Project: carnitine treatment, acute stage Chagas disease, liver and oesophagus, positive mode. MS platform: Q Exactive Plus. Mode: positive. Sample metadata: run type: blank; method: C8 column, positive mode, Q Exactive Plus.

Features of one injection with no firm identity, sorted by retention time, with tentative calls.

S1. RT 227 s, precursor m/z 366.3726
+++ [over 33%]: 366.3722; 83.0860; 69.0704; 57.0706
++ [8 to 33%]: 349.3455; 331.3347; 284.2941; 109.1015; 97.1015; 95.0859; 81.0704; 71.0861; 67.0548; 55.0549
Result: Likely formula C24H47NO ([M+H]+, ion C24H48NO+). Class: Fatty Acyls.
Assigned peaks: 55.0549 = C4H7+; 57.0706 = C4H9+; 67.0548 = C5H7+; 69.0704 = C5H9+; 71.0861 = C5H11+; 81.0704 = C6H9+; 83.0860 = C6H11+; 95.0859 = C7H11+; 97.1015 = C7H13+; 109.1015 = C8H13+; 284.2941 = C18H38NO+ (loss of C6H10); 331.3347 = C24H43+ (loss of H2O + NH3); 349.3455 = C24H45O+ (loss of NH3); 366.3722 = precursor

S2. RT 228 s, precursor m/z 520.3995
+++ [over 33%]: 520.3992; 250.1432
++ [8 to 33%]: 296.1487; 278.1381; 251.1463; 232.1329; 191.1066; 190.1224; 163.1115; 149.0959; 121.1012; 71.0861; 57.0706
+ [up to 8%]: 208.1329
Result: Best ion formula, uncertain: C31H54NO5+.
Assigned peaks: 57.0706 = C4H9+; 71.0861 = C5H11+; 121.1012 = C9H13+; 149.0959 = C10H13O+; 163.1115 = C11H15O+; 190.1224 = C12H16NO+; 191.1066 = C12H15O2+; 208.1329 = C12H18NO2+; 232.1329 = C14H18NO2+; 250.1432 = C14H20NO3+; 278.1381 = C15H20NO4+; 296.1487 = C15H22NO5+; 520.3992 = precursor

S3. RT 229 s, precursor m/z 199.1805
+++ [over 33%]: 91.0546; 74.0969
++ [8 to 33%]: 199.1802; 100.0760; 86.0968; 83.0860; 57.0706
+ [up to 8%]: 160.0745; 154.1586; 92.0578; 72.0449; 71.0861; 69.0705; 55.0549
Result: Best ion formula, uncertain: C11H23N2O+. This spectrum alone may not be enough to confirm it.
Ranked candidates for C11H22N2O [M+H]+: 3-cyclohexyl-1,1-diethylurea, CCN(CC)C(=O)NC1CCCCC1 0.30; 3-(cyclopentylmethyl)-1,1-diethylurea, CCN(CC)C(=O)NCC1CCCC1 0.04; none of these 0.66
Assigned peaks: 55.0549 = C4H7+; 57.0706 = C4H9+; 69.0705 = C5H9+; 71.0861 = C5H11+; 72.0449 = C3H6NO+; 74.0969 = C4H12N+; 83.0860 = C6H11+; 86.0968 = C5H12N+; 91.0546 = C7H7+; 100.0760 = C5H10NO+ (loss of C6H13N); 154.1586 = C10H20N+ (loss of CH3NO); 199.1802 = precursor

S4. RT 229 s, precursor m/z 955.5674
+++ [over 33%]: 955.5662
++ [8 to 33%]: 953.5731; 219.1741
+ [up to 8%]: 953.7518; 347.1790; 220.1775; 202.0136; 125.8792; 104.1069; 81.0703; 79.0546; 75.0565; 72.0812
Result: Best ion formula, uncertain: C56H84KO10+. Another ion of the same compound would help confirm this.

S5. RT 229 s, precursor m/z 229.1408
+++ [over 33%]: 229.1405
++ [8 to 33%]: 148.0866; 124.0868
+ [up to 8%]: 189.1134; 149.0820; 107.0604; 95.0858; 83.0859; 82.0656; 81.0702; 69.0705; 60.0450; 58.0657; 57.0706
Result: Likely formula C10H22O4 ([M+Na]+, ion C10H22NaO4+). Another ion of the same compound would help confirm this.
Assigned peaks: 57.0706 = C4H9+; 69.0705 = C5H9+; 81.0702 = C6H9+; 83.0859 = C6H11+; 95.0858 = C7H11+; 229.1405 = precursor

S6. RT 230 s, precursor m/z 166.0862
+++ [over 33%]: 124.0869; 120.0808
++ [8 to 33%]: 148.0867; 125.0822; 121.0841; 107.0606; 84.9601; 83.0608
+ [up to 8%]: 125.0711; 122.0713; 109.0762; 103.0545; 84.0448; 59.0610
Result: Likely Phenylalanine, NC(Cc1ccccc1)C(=O)O (C9H11NO2, [M+H]+).

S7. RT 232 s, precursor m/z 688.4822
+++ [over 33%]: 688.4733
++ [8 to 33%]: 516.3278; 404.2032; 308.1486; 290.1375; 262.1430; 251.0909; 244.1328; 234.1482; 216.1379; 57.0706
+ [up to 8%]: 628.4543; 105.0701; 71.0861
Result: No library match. No confident formula. By mass alone: 105.0701 C8H9+, 71.0861 C5H11+, 57.0706 C4H9+.

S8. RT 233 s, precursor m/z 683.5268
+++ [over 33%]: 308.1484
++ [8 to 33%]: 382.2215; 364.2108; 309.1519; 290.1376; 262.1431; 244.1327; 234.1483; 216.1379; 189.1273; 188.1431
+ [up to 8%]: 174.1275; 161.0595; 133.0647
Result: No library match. No confident formula. By mass alone: 174.1275 C12H16N+.
